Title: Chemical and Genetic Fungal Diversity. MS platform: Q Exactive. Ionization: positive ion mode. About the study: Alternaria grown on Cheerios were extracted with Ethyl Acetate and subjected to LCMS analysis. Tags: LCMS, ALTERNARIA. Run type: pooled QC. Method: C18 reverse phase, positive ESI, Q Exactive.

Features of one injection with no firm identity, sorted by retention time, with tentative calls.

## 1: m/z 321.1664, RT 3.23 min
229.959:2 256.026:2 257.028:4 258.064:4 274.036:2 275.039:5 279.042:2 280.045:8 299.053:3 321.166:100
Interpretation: Ion formula probably C16H26NaO5+. This scan alone may not settle the call.

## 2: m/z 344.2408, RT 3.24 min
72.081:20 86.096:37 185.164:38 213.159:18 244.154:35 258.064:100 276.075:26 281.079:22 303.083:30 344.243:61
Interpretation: Ion formula probably C18H34NO5+. This scan alone may not settle the call. Much of the strong signal is not assigned to this ion.

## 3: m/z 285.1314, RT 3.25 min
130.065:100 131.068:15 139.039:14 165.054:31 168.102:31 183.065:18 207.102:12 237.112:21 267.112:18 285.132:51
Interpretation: Composition C14H21O6+; not identified further. This scan alone may not settle the call.

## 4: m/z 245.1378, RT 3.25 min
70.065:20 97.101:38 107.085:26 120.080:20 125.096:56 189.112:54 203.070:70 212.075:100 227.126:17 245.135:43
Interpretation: Neutral losses: H2O to 227.126. By mass alone: 125.096 C8H13O+, 120.080 C8H10N+, 107.085 C8H11+, 97.101 C7H13+, 70.065 C4H8N+. Commonly read as 120.080 (phenylalanine immonium), 70.065 (proline immonium), though other structures fit.

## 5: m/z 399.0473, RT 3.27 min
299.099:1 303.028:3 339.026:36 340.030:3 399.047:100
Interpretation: Likely formula C15H18Cl2N2O5 ([M+Na]+, ion C15H18Cl2N2NaO5+). This ion alone may not settle the call. Confidence 0.71.
Peaks: 303.028 C12H13Cl2N2O3+ | 339.026 C13H14Cl2N2NaO3+ | 399.047 C15H18Cl2N2NaO5+ (precursor)

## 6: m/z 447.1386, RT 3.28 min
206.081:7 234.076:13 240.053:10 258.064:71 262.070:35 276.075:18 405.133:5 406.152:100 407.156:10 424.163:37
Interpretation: Composition C21H23N2O9+; not identified further.

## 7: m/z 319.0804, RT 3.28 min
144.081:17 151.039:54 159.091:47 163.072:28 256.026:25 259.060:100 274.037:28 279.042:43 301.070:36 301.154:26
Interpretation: [M+H]+ of C16H14O7, probably SEK-4b, Cc1cc(O)cc2c1C(=O)CC(O)(Cc1cc(O)cc(=O)o1)O2. Much of the strong signal is not assigned to this ion.

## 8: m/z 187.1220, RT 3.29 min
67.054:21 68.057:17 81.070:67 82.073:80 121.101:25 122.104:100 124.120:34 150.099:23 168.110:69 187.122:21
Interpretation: By mass alone: 121.101 C9H13+, 81.070 C6H9+, 67.054 C5H7+.

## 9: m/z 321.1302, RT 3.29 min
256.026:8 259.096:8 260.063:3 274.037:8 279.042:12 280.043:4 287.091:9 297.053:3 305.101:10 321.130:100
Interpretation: Unknown.

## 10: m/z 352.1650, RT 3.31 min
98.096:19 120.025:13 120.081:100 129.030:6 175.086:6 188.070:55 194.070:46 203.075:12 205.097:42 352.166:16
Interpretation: [M+H]+ of C20H21N3O3; probably H-phe-trp-oh, NC(Cc1ccccc1)C(=O)NC(Cc1c[nH]c2ccccc12)C(=O)O or a near isomer. Confidence 0.83.
Peaks: 98.096 C6H12N+ | 120.081 C8H10N+ | 175.086 C10H11N2O+ | 188.070 C11H10NO2+ | 205.097 C11H13N2O2+ | 352.166 C20H22N3O3+ (precursor)
Candidates for C20H21N3O3 [M+H]+, with the chance of each: H-phe-trp-oh, NC(Cc1ccccc1)C(=O)NC(Cc1c[nH]c2ccccc12)C(=O)O, p=83% | not listed, p=17%

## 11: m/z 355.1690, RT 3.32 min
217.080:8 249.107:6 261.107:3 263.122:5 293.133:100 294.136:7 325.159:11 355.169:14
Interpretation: Ion formula probably C12H24N6NaO5+. Confidence 0.67.
Peaks: 249.107 C8H14N6NaO2+ | 263.122 C9H16N6NaO2+ | 293.133 C10H18N6NaO3+ | 325.159 C11H22N6NaO4+ | 355.169 C12H24N6NaO5+ (precursor)
Candidates for C12H24N6O5 [M+Na]+, with the chance of each: COCN(COC)c1nc(NCO)nc(N(COC)COC)n1, p=20% | COCNc1nc(N(CO)COC)nc(N(COC)COC)n1, p=15% | not listed, p=65%

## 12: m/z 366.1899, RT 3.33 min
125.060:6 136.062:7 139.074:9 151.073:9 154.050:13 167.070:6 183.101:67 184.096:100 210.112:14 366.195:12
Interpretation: Ion formula probably C19H28NO6+. This scan alone may not settle the call. Confidence 0.81.
Peaks: 125.060 C7H9O2+ | 139.074 C8H11O2+ | 154.050 C7H8NO3+ | 167.070 C9H11O3+ | 183.101 C10H15O3+ | 184.096 C9H14NO3+ | 210.112 C11H16NO3+ | 366.195 C19H28NO6+ (precursor)

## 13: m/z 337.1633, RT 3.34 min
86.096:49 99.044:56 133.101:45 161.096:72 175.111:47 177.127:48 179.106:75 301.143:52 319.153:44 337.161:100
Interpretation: Neutral losses: H2O to 319.153, 2 H2O to 301.143, C6H10O5 to 175.111. By mass alone: 133.101 C10H13+, 99.044 C5H7O2+, 86.096 C5H12N+. Commonly read as 86.096 (leucine or isoleucine immonium), though other structures fit.

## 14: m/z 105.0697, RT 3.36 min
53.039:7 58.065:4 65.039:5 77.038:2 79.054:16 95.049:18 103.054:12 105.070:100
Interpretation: Composition C8H9+; not identified further.

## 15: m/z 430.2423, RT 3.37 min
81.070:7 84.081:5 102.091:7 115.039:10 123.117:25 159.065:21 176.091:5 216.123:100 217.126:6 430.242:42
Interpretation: [M+H]+ of C21H35NO8, probably COC(=O)CCC(=O)OCCN1C(C)(C)CC(OC(=O)CCC(=O)OC)CC1(C)C. Confidence 0.78.
Peaks: 81.070 C6H9+ | 84.081 C5H10N+ tetrahydropyridinium (piperidine type) | 102.091 C5H12NO+ | 115.039 C5H7O3+ | 123.117 C9H15+ | 159.065 C7H11O4+ | 176.091 C7H14NO4+ | 216.123 C10H18NO4+ | 430.242 C21H36NO8+ (precursor)
Candidates for C21H35NO8 [M+H]+, with the chance of each: COC(=O)CCC(=O)OCCN1C(C)(C)CC(OC(=O)CCC(=O)OC)CC1(C)C, p=78% | not listed, p=22%

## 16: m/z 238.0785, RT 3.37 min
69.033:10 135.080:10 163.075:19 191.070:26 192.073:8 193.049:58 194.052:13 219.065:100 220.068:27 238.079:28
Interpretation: Tentatively Radicinin, CC=Cc1cc2c(c(=O)o1)C(=O)C(O)C(C)O2 (C12H12O5, [M+H]+). The selected precursor is its M+1 isotope peak. Confidence 0.59.

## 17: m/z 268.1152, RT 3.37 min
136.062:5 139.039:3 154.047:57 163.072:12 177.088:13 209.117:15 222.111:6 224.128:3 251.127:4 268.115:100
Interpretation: By mass alone: 136.062 C5H6N5+. Candidate ion formulas, none certain: C11H19NNaO5+, score 0.13; C11H17F3NO3+, score 0.09.

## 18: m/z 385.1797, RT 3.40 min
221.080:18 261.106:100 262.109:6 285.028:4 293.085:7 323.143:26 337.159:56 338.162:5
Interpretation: Ion formula probably C13H26N6NaO6+. Confidence 0.67.
Peaks: 323.143 C11H20N6NaO4+ | 337.159 C12H22N6NaO4+
Candidates for C13H26N6O6 [M+Na]+, with the chance of each: COCN(COC)c1nc(N(CO)CO)nc(N(COC)COC)n1, p=32% | COCN(CO)c1nc(N(CO)COC)nc(N(COC)COC)n1, p=12% | not listed, p=56%

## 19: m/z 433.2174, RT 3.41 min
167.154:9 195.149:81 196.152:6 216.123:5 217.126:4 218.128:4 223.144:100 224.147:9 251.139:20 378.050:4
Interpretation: By mass alone: 167.154 C10H19N2+. Candidate ion formulas, none certain: C20H37N2O4S2+, score 0.22.

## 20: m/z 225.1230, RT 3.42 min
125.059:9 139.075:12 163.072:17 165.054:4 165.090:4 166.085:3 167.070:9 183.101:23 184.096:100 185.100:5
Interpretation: Ion formula probably C11H17N2O3+. Confidence 0.51.
Peaks: 125.059 C7H9O2+ | 139.075 C8H11O2+ | 167.070 C9H11O3+ | 183.101 C10H15O3+ | 184.096 C9H14NO3+

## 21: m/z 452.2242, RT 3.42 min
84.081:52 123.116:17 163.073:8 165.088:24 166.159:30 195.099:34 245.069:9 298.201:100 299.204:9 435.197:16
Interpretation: Likely formula C21H35NO8 ([M+Na]+, ion C21H35NNaO8+). Confidence 0.73.
Peaks: 84.081 C5H10N+ | 123.116 C9H15+ | 163.073 C8H12NaO2+ | 165.088 C8H14NaO2+ | 166.159 C11H20N+ | 195.099 C9H16NaO3+ | 298.201 C16H28NO4+ | 435.197 C21H32NaO8+
Candidates for C21H35NO8 [M+Na]+, with the chance of each: COC(=O)CCC(=O)OCCN1C(C)(C)CC(OC(=O)CCC(=O)OC)CC1(C)C, p=52% | not listed, p=48%

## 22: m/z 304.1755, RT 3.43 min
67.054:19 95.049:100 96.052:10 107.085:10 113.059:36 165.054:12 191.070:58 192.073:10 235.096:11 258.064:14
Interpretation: Composition C14H26NO6+; not identified further. This scan alone may not settle the call. Confidence 0.90.
Peaks: 67.054 C5H7+ | 95.049 C6H7O+ | 107.085 C8H11+ | 113.059 C6H9O2+ | 165.054 C9H9O3+ | 191.070 C11H11O3+

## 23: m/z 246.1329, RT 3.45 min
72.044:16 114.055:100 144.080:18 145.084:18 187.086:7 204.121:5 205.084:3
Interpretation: Likely formula C11H19NO5 ([M+H]+, ion C11H20NO5+). Confidence 0.85.
Peaks: 72.044 C3H6NO+ | 114.055 C5H8NO2+ | 144.080 C10H10N+

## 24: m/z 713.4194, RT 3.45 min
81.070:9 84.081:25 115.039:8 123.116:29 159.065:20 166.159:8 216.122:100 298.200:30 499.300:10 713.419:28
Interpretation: Ion formula probably C36H61N2O12+. Confidence 0.67.
Peaks: 81.070 C6H9+ | 84.081 C5H10N+ | 115.039 C5H7O3+ | 123.116 C9H15+ | 159.065 C7H11O4+ | 166.159 C11H20N+ | 216.122 C10H18NO4+ | 298.200 C16H28NO4+ | 499.300 C25H43N2O8+ | 713.419 C36H61N2O12+ (precursor)

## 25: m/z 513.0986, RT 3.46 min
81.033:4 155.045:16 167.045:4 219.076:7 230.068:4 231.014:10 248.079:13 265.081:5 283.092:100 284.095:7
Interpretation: Likely formula C21H24N2O9S2 ([M+H]+, ion C21H25N2O9S2+). Confidence 0.81.
Peaks: 155.045 C6H7N2O3+ | 167.045 C7H7N2O3+ | 219.076 C11H11N2O3+ | 248.079 C12H12N2O4+•
Candidates for C21H24N2O9S2 [M+H]+, with the chance of each: Pretrichodermamide F, COc1ccc(C2SSC34CC5(O)C(O)C=CC(O)C5ON3C(=O)C2N(C)C4=O)c(O)c1OC, p=21% | not listed, p=79%

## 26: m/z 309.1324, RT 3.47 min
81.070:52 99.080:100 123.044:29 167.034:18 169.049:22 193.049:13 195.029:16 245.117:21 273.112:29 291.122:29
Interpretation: Tentatively 11-Hydroxycurvularin, CC1CCCC(O)CC(=O)c2c(O)cc(O)cc2CC(=O)O1 (C16H20O6, [M+H]+). Confidence 0.66.
Peaks: 81.070 C6H9+ | 99.080 C6H11O+ | 123.044 C7H7O2+ | 167.034 C8H7O4+ | 169.049 C8H9O4+ | 193.049 C10H9O4+ | 195.029 C9H7O5+ | 245.117 C15H17O3+ | 273.112 C16H17O4+ | 291.122 C16H19O5+
Candidates for C16H20O6 [M+H]+, with the chance of each: 11-Hydroxycurvularin, CC1CCCC(O)CC(=O)c2c(O)cc(O)cc2CC(=O)O1, p=66% | Curvulone C, CC1CCCC(CC(=O)c2c(O)cc(O)cc2CC(=O)O)O1, p=9% | Sumalactone D, CC(O)C1CCCCC(=O)c2c(O)cc(O)cc2CC(=O)O1, p=4% | not listed, p=21%

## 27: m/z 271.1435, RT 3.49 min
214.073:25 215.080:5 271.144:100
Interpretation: [M+H]+ of C16H18N2O2, probably Quinolactacin A, CCC(C)C1N=C(O)c2c1n(C)c1ccccc1c2=O. Likely class: Quinolines and derivatives. Confidence 0.89.
Peaks: 214.073 C12H10N2O2+• | 271.144 C16H19N2O2+ (precursor)
Candidates for C16H18N2O2 [M+H]+, with the chance of each: Quinolactacin A, CCC(C)C1N=C(O)c2c1n(C)c1ccccc1c2=O, p=89% | Quinolactacin E, CC(C)CC1NC(=O)c2c1n(C)c1ccccc1c2=O, p=3% | not listed, p=8%

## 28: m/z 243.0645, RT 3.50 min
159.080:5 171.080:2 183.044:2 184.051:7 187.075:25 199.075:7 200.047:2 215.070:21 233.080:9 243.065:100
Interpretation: Likely formula C14H10O4 ([M+H]+, ion C14H11O4+). Confidence 0.89.
Peaks: 159.080 C11H11O+ | 171.080 C12H11O+ | 183.044 C12H7O2+ | 184.051 C12H8O2+• | 187.075 C12H11O2+ | 199.075 C13H11O2+ | 215.070 C13H11O3+ | 243.065 C14H11O4+ (precursor)

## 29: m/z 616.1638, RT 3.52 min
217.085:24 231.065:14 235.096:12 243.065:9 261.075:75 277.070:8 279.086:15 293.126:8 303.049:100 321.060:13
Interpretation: Likely formula C29H26O14 ([M+NH4]+, ion C29H30NO14+). This scan alone may not settle the call. Confidence 0.77.
Peaks: 217.085 C13H13O3+ | 231.065 C13H11O4+ | 235.096 C13H15O4+ | 243.065 C14H11O4+ | 261.075 C14H13O5+ | 277.070 C14H13O6+ | 279.086 C14H15O6+ | 303.049 C15H11O7+ | 321.060 C15H13O8+

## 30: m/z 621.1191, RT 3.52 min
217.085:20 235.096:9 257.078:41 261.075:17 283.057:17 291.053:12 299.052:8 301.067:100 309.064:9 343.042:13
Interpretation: Ion formula probably C29H26NaO14+. This ion alone may not settle the call. Confidence 0.77.
Peaks: 217.085 C13H13O3+ | 235.096 C13H15O4+ | 257.078 C13H14NaO4+ | 261.075 C14H13O5+ | 283.057 C14H12NaO5+ | 299.052 C14H12NaO6+ | 301.067 C14H14NaO6+ | 343.042 C15H12NaO8+

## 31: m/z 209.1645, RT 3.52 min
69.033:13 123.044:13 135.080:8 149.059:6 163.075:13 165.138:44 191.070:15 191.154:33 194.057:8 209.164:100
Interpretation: Ion formula probably C12H21N2O+. Confidence 0.81.
Peaks: 69.033 C4H5O+ | 135.080 C9H11O+ | 165.138 C10H17N2+ | 191.154 C12H19N2+ | 209.164 C12H21N2O+ (precursor)

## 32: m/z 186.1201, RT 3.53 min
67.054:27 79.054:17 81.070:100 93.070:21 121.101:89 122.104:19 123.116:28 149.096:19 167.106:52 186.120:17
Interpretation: Likely formula C10H16O3 ([M+H]+, ion C10H17O3+). The selected precursor is its M+1 isotope peak. Confidence 0.88.

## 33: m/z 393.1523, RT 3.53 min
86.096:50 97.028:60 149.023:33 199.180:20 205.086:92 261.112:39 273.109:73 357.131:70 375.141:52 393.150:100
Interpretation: Neutral losses: H2O to 375.141, 2 H2O to 357.131, C5H8O4 to 261.112. By mass alone: 97.028 C5H5O2+, 86.096 C5H12N+. Commonly read as 86.096 (leucine or isoleucine immonium), though other structures fit. Candidate ion formulas, none certain: C14H26N4O7P+, score 0.25; C19H22N4NaO4+, score 0.13.

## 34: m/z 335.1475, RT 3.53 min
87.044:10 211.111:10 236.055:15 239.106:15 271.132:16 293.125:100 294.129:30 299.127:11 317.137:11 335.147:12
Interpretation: Composition C18H23O6+; not identified further. This scan alone may not settle the call. Much of the strong signal is not assigned to this ion.
